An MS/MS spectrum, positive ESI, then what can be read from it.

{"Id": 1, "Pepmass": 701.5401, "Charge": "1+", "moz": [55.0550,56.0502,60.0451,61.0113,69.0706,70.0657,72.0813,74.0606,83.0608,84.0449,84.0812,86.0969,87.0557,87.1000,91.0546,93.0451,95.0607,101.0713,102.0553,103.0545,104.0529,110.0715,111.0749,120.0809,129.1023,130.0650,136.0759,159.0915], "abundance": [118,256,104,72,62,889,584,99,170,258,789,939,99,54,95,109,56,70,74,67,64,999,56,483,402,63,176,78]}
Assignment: Small ions: 159.0915 C10H11N2+, 130.0650 C9H8N+, 120.0809 C8H10N+, 103.0545 C8H7+, 102.0553 C4H8NO2+, 101.0713 C4H9N2O+, 95.0607 C5H7N2+, 93.0451 C5H5N2+, 91.0546 C7H7+, 87.0557 C3H7N2O+, 86.0969 C5H12N+, 84.0812 C5H10N+, 84.0449 C4H6NO+, 83.0608 C4H7N2+, 74.0606 C3H8NO+, 72.0813 C4H10N+, 70.0657 C4H8N+, 69.0706 C5H9+, 60.0451 C2H6NO+, 56.0502 C3H6N+, 55.0550 C4H7+. Commonly read as 120.0809 (phenylalanine immonium), 86.0969 (leucine or isoleucine immonium), 84.0812 (lysine or pipecolate immonium), though other structures fit. Formula candidates: C37H73N4O8+, score 0.09. Observed at 2.5 min.

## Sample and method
Species: Golden Syrian hamster
Acquired on: Q Exactive Plus
Run details: method: C8 column, positive mode, Q Exactive Plus; material: gut; treatment: no antibiotics; health: infected with Leishmania donovani
Study: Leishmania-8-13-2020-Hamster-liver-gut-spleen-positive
